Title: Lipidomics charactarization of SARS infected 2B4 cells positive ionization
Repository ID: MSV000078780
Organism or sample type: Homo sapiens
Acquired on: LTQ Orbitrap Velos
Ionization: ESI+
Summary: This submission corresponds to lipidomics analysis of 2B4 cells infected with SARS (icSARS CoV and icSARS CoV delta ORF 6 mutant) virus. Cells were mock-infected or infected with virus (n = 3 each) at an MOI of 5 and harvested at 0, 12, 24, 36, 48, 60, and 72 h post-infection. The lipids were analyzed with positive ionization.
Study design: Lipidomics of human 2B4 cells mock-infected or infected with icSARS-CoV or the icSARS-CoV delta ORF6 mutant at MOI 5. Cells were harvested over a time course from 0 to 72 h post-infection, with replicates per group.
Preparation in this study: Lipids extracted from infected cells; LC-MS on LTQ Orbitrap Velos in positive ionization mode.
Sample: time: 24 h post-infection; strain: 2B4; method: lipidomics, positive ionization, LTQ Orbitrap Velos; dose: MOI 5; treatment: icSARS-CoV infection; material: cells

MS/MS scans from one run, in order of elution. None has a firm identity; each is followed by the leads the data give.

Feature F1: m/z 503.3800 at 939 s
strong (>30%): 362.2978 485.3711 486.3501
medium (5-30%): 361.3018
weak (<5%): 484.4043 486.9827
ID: Tentative composition C30H51N2O4+.

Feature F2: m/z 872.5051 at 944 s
strong (>30%): 283.0459 [C15H9NO5+•] 291.1867 855.4806 [C48H71O13+ loss of NH3]
medium (5-30%): 195.0445 235.0859 239.0000 247.1522 [C12H23O5+] 255.0936 279.1036 299.1324 [C11H23O9+] 317.2148 327.0459 [C17H11O7+] 335.2247 343.1731 [C17H27O7+] 371.0919 415.1375 459.2512 503.1932 546.2442 705.4647 [C44H65O7+] 729.3590 872.5094 [precursor]
weak (<5%): 191.0912 219.0852 273.1617 [C21H21+] 289.2159 297.1139 323.1499 379.2066 387.2777 469.3691 547.3230 687.6757 704.3926 743.3888 761.4998
ID: Tentative composition C48H74NO13+. This scan alone may not settle the call.

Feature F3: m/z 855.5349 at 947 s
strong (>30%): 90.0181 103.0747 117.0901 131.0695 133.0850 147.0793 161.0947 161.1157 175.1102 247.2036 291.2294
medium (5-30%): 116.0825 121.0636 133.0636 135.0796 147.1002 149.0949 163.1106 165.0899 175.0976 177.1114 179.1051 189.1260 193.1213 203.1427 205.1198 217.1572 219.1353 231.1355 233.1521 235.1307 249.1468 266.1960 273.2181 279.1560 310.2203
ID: Low-mass fragments fit 165.0899 C10H13O2+, 163.1106 C11H15O+, 161.1157 C8H17O3+, 149.0949 C10H13O+, 147.1002 C7H15O3+, 135.0796 C9H11O+, 133.0850 C6H13O3+, 131.0695 C6H11O3+, 121.0636 C8H9O+, 117.0901 C6H13O2+, 103.0747 C5H11O2+.

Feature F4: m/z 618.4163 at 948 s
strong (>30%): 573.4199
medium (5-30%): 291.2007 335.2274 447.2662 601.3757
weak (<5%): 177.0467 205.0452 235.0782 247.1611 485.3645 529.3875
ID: Composition C32H60NO10+; not identified further. This scan alone may not settle the call.

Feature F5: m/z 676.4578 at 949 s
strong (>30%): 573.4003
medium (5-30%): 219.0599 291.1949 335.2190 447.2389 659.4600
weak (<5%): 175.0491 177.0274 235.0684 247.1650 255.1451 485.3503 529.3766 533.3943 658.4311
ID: Composition C35H66NO11+; not identified further. This scan alone may not settle the call.

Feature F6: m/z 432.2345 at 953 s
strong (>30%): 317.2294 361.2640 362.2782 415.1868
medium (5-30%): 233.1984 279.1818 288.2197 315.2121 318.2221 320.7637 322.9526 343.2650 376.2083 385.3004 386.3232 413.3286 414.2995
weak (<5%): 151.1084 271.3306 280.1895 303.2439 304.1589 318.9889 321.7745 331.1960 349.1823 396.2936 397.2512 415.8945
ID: Tentative composition C24H34NO6+. This scan alone may not settle the call. Some main peaks are unassigned, so the spectrum may be mixed.

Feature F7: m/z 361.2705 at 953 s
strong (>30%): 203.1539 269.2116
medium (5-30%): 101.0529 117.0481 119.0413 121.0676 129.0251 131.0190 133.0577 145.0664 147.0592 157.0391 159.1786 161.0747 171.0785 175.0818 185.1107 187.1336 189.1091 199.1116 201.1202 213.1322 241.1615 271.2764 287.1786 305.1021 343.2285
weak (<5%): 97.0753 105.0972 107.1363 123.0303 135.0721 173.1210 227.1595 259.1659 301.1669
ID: Tentative composition C23H37O3+. Some main peaks are unassigned, so the spectrum may be mixed.

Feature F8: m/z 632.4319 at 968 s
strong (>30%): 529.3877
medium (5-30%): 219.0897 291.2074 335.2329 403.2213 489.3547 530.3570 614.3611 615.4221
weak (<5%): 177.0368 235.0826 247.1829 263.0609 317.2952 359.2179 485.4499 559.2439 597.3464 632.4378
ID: Tentative composition C33H62NO10+. This scan alone may not settle the call. Some main peaks are unassigned, so the spectrum may be mixed.

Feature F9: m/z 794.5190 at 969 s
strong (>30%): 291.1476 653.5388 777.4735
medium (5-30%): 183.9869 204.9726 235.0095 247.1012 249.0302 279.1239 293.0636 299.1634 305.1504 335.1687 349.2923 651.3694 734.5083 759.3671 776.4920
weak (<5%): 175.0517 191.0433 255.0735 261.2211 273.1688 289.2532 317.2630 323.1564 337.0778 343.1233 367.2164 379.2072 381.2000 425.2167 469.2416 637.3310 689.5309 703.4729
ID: Composition C40H76NO14+; not identified further. This scan alone may not settle the call.

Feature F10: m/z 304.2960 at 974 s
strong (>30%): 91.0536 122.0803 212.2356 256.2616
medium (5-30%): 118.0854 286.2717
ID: Low-mass fragments fit 118.0854 C5H12NO2+, 91.0536 C7H7+.

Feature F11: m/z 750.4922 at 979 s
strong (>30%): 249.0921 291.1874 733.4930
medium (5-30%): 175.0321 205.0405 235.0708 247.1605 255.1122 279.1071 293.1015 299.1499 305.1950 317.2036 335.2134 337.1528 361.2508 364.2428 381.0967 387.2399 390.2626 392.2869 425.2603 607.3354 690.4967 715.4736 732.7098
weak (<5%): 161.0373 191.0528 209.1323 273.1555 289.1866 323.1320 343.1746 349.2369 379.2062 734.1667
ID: Composition C38H72NO13+; not identified further. This scan alone may not settle the call.

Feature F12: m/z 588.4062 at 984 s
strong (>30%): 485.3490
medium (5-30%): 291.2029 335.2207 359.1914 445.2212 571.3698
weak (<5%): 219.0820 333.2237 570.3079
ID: Tentative composition C31H58NO9+. This scan alone may not settle the call.

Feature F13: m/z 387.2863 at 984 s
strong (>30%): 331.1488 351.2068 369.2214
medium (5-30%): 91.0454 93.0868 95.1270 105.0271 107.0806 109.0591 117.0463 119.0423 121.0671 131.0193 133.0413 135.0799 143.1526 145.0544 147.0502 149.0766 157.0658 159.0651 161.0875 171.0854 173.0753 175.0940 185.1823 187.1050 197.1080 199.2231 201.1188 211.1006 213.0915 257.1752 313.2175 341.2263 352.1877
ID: Composition C25H39O3+; not identified further. This scan alone may not settle the call. Some main peaks are unassigned, so the spectrum may be mixed.

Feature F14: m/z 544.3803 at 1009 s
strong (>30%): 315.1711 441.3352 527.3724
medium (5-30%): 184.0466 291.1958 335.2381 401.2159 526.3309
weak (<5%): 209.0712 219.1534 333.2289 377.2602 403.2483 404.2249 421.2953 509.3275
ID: Tentative composition C29H54NO8+. This scan alone may not settle the call. Some main peaks are unassigned, so the spectrum may be mixed.

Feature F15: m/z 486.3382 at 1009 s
strong (>30%): 121.0638 [C8H9O+] 133.0849 165.0896 [C10H13O2+] 209.1156 [C12H17O3+] 247.2036 [C17H27O+] 291.2296 [C19H31O2+] 315.1776 [C16H27O6+]
medium (5-30%): 147.0793 [C10H11O+] 177.1107 227.1258 [C12H19O4+] 271.1516 [C14H23O5+] 311.1981 333.2370 415.3145 416.3176 441.3162 [C25H45O6+ loss of CH3NO] 486.3365 [precursor]
weak (<5%): 93.0692 117.0538 149.0950 163.1106 191.1050 205.1054 270.2773 297.1461 334.2381 397.2454 449.3579
ID: Likely formula C26H44O7 ([M+NH4]+, ion C26H48NO7+).
Candidates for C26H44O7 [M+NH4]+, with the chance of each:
CCCCCCCCCc1ccc(OCCOCCOCCOCCOCCC(=O)O)cc1 12%
something else 88%

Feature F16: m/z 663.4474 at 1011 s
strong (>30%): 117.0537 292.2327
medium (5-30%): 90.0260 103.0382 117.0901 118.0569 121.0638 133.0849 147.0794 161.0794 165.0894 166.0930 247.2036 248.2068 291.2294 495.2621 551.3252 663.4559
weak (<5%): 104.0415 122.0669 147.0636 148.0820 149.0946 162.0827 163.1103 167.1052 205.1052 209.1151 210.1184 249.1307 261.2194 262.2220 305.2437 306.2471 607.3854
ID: Tentative composition C42H64O4P+. This scan alone may not settle the call.
